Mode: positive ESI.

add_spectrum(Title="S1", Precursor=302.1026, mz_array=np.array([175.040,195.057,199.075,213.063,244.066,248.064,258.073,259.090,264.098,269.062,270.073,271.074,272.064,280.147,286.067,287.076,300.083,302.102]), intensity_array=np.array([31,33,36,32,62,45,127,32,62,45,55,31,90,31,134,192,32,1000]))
Ion formula C16H16NO5+; adduct and structure open. A better scan would help confirm this. RT 5.6 min.

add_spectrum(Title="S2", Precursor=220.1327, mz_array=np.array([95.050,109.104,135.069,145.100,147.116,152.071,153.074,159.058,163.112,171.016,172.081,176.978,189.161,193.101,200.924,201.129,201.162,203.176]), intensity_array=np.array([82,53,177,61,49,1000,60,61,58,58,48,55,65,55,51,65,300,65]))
Ion formula C13H18NO2+; adduct and structure open. A better scan would help confirm this. RT 5.6 min.
Assigned peaks: m/z 163.112 C11H15O+ (C2H3NO lost) | m/z 152.071 C8H10NO2+ (C5H8 lost) | m/z 147.116 C11H15+ (C2H3NO2 lost) | m/z 145.100 C11H13+ (C2H5NO2 lost)

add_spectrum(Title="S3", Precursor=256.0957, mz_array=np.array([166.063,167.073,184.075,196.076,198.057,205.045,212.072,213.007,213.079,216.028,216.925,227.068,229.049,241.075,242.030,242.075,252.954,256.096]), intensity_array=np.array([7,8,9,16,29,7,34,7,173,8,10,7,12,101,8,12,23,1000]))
Ion formula C15H14NO3+; adduct and structure open. A better scan would help confirm this. RT 5.6 min.

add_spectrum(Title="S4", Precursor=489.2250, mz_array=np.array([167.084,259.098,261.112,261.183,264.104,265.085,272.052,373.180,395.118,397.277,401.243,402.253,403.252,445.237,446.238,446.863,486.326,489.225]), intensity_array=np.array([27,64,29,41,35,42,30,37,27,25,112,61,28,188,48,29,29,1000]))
C28H34NaO6+; most likely C28H34O6 as [M+Na]+. No structure assigned. A better scan would help confirm this. RT 5.6 min.
Assigned peaks: m/z 489.225 C28H34NaO6+ (precursor) | m/z 445.237 C27H34NaO4+ (CO2 lost) | m/z 373.180 C25H25O3+ | m/z 265.085 C17H13O3+ | m/z 261.112 C15H17O4+ | m/z 167.084 C13H11+

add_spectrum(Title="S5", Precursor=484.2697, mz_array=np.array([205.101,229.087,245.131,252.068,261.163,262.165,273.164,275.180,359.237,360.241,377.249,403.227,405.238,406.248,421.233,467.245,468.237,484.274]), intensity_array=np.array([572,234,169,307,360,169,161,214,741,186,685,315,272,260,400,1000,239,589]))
Ranked ion formulas (unconfirmed): C28H38NO6+ (score 0.69, explains 92%). The first would be C28H34O6 as [M+NH4]+. If C28H38NO6+: main product ions: 468.237 C27H34NO6+, 467.245 C28H35O6+, 421.233 C27H33O4+, 405.238 C27H33O3+, 403.227 C27H31O3+, 377.249 C26H33O2+, 359.237 C26H31O+, 275.180 C21H23+, 273.164 C21H21+, 261.163 C20H21+, 245.131 C19H17+, 205.101 C16H13+. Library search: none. RT 5.7 min.

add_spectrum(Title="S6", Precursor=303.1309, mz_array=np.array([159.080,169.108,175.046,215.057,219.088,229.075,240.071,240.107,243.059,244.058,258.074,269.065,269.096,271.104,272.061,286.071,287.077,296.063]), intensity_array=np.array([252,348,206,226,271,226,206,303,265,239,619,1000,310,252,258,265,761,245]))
Mass differences fit CH4O to 271.104, C3H9N to 244.058. Formula: undetermined. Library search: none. RT 5.7 min.

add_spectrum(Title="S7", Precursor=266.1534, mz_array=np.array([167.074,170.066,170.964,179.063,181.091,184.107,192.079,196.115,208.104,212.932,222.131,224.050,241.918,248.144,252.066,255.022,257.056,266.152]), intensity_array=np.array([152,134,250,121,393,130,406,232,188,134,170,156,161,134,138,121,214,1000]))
Best ion formula, uncertain: C18H20NO+. Much of the strong signal is not assigned to this ion. RT 5.7 min.

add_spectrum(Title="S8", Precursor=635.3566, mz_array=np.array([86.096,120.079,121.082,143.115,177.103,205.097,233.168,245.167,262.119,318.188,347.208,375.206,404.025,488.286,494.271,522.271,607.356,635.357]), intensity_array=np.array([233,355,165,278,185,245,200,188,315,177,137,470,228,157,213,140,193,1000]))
Best ion formula, uncertain: C34H47N6O6+. RT 5.7 min.
Assigned peaks: m/z 635.357 C34H47N6O6+ (precursor) | m/z 607.356 C33H47N6O5+ (CO lost) | m/z 375.206 C24H27N2O2+ | m/z 318.188 C15H28NO6+ | m/z 205.097 C11H13N2O2+ | m/z 120.079 C8H10N+ | m/z 86.096 C5H12N+
Candidates for C34H46N6O6 [M+H]+, with the chance of each: CC(C)CC1NC(=O)CNC(=O)C(CC(C)C)NC(=O)C(Cc2ccccc2)NC(=O)CNC(=O)C(Cc2ccccc2)NC1=O (0.37) | not listed (0.63)

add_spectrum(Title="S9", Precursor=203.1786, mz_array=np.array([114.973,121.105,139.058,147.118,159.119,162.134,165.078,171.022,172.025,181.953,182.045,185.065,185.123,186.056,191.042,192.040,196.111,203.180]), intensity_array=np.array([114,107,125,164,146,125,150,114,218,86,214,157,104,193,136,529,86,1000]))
Ion formula C15H23+; adduct and structure open. A better scan would help confirm this. Much of the strong signal is not assigned to this ion. RT 5.7 min.

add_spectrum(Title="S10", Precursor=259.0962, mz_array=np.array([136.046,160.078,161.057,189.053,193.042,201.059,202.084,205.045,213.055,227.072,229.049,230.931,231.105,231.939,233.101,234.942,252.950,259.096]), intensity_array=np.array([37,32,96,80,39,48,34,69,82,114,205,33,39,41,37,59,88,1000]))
Ion formula C15H15O4+; adduct and structure open. RT 5.7 min.

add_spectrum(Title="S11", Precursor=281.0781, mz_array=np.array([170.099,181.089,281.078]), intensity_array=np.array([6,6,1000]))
Best ion formula, uncertain: C15H14NaO4+. A better scan would help confirm this. RT 5.8 min.

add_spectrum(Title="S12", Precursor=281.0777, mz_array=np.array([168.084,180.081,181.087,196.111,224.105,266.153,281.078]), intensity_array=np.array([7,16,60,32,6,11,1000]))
Best ion formula, uncertain: C15H14NaO4+. A better scan would help confirm this. RT 5.8 min.

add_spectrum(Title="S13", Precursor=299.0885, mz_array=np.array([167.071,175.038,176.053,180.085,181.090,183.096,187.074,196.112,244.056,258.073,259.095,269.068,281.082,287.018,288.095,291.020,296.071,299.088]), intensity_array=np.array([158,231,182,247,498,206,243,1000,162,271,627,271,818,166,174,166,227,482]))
Best ion formula, uncertain: C15H16NaO5+. A better scan would help confirm this. Much of the strong signal is not assigned to this ion. RT 5.8 min.

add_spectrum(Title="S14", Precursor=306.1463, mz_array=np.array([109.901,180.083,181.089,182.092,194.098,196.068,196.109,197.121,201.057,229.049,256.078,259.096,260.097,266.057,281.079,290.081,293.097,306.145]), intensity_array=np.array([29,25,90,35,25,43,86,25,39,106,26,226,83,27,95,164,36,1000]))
Ion formula C18H21NNaO2+; adduct and structure open. This ion alone may not settle the call. RT 5.8 min.

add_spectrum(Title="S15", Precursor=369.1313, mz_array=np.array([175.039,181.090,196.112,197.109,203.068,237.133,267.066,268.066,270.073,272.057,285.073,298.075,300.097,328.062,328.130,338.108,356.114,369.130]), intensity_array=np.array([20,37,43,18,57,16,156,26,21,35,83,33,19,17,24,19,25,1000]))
Best ion formula, uncertain: C19H22NaO6+. Class: Coumarins and derivatives. RT 5.9 min.
Assigned peaks: m/z 369.130 C19H22NaO6+ (precursor) | m/z 267.066 C16H11O4+ | m/z 175.039 C10H7O3+
Candidates for C19H22O6 [M+Na]+, with the chance of each: CC(C)CC(=O)OC1c2c(ccc3ccc(=O)oc23)OC(C)(C)C1O (0.10) | CCC(C)C(=O)OC1c2c(ccc3ccc(=O)oc23)OC(C)(C)C1O (0.05) | not listed (0.85)

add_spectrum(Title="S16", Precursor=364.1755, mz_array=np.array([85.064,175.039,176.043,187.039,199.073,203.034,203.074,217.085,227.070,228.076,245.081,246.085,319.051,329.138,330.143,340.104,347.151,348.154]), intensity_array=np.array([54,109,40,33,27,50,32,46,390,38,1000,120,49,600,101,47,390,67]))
[M+NH4]+ of C19H22O6; a weak lead is CC(C)CC(=O)OC1C(O)c2c(ccc3ccc(=O)oc23)OC1(C)C or something close to it. Class: Coumarins and derivatives. RT 5.9 min.
Assigned peaks: m/z 329.138 C19H21O5+ (H2O + NH3 lost) | m/z 245.081 C14H13O4+ | m/z 217.085 C13H13O3+ | m/z 203.034 C11H7O4+ | m/z 175.039 C10H7O3+ | m/z 85.064 C5H9O+
Candidates for C19H22O6 [M+NH4]+, with the chance of each: CC(C)CC(=O)OC1C(O)c2c(ccc3ccc(=O)oc23)OC1(C)C (0.34) | CC(C)CC(=O)OC1c2c(ccc3ccc(=O)oc23)OC(C)(C)C1O (0.08) | CCC(C)C(=O)OC1C(O)c2c(ccc3ccc(=O)oc23)OC1(C)C (0.06) | CCC(C)C(=O)OC1c2c(ccc3ccc(=O)oc23)OC(C)(C)C1O (0.03) | not listed (0.49)

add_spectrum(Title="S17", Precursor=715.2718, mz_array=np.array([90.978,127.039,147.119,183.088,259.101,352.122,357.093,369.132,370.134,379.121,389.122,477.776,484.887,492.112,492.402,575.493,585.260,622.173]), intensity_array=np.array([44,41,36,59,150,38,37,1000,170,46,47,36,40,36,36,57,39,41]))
Best ion formula, uncertain: C38H44NaO12+. RT 6.0 min.
Assigned peaks: m/z 259.101 C8H19O9+ | m/z 127.039 C6H7O3+ | m/z 90.978 C3NaO2+

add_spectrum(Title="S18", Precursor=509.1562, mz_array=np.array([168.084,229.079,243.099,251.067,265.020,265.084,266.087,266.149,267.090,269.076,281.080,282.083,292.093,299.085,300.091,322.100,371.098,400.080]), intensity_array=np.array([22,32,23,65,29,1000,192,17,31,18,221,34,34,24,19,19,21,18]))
C29H26NaO7+; most likely C29H26O7 as [M+Na]+. No structure assigned. RT 6.0 min.

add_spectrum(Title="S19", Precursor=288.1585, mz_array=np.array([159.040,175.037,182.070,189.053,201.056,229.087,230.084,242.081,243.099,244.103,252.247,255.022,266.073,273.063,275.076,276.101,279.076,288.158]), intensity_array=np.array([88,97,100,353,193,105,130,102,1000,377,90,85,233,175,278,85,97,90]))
Best ion formula, uncertain: C17H22NO3+. RT 6.1 min.

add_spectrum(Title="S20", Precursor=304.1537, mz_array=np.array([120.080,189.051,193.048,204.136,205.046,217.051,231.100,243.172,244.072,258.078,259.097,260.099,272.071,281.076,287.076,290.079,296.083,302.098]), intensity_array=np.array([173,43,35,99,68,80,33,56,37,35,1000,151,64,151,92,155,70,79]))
C17H22NO4+; most likely C17H21NO4 as [M+H]+. No structure assigned. RT 6.1 min.
Assigned peaks: m/z 259.097 C15H15O4+ (C2H7N lost) | m/z 120.080 C8H10N+

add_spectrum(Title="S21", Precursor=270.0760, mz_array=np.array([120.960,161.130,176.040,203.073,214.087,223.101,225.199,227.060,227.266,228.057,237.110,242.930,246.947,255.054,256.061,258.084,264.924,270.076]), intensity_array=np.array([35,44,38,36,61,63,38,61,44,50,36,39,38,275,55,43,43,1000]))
C15H12NO4+; most likely C15H11NO4 as [M+H]+. No structure assigned. RT 6.2 min.

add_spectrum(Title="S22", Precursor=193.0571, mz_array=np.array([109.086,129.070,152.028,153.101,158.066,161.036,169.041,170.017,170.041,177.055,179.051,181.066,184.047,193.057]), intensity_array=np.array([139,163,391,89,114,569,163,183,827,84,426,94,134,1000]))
Reads as calcium adduct ion (CaC6H17O2S+). RT 6.2 min.

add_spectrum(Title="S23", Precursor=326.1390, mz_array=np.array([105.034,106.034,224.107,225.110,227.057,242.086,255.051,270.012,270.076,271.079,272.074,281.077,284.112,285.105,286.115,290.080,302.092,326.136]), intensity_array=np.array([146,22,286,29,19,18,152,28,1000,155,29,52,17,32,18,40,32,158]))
C19H20NO4+; most likely C19H19NO4 as [M+H]+. No structure assigned. RT 6.2 min.
Assigned peaks: m/z 326.136 C19H20NO4+ (precursor) | m/z 281.077 C17H13O4+ (C2H7N lost) | m/z 270.076 C15H12NO4+ (C4H8 lost) | m/z 224.107 C15H14NO+ | m/z 105.034 C7H5O+
Candidates for C19H19NO4 [M+H]+, with the chance of each: Junosine, CC(C)=CCc1c(O)cc2c(c1O)c(=O)c1cccc(O)c1n2C (0.10) | Buxifoliadine C, COc1cc2[nH]c3c(O)cccc3c(=O)c2c(O)c1CC=C(C)C (0.07) | not listed (0.83)

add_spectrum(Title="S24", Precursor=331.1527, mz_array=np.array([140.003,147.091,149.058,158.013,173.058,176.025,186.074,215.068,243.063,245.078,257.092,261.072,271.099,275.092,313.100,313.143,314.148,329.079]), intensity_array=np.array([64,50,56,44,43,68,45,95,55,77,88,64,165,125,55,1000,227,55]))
Best ion formula, uncertain: C19H23O5+. RT 6.2 min.
Assigned peaks: m/z 313.143 C19H21O4+ (H2O lost) | m/z 275.092 C15H15O5+ (C4H8 lost) | m/z 245.078 C14H13O4+ (C5H10O lost) | m/z 243.063 C14H11O4+ (C5H12O lost) | m/z 215.068 C13H11O3+ | m/z 173.058 C11H9O2+ | m/z 149.058 C9H9O2+

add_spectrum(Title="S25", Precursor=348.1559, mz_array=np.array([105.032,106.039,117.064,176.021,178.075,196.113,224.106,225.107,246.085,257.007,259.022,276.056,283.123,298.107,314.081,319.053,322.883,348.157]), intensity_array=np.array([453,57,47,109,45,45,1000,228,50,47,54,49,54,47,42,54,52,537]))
C20H23NNaO3+; most likely C20H23NO3 as [M+Na]+. No structure assigned. A better scan would help confirm this. RT 6.2 min.
Assigned peaks: m/z 348.157 C20H23NNaO3+ (precursor) | m/z 224.106 C15H14NO+ | m/z 105.032 C7H5O+

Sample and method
Organism: Citrus sinensis
Instrument: maXis 4G
Study design: Ethanol extracts of sweet orange (Citrus sinensis) trees from Florida orchards were profiled by LC-MS to study citrus greening (HLB). Trees classed as survivors, sick or non-survivors were sampled across groves, rootstocks and scions, in leaf, budwood and root tissue over two years.
Preparation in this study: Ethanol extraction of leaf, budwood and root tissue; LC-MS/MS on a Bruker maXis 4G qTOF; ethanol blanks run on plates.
Strain: Valencia scion
Material: Roots
Setting: orchard grove
Genotype: rootstock Swingle
Disease rating: 3.5
Extract: ethanol
Title: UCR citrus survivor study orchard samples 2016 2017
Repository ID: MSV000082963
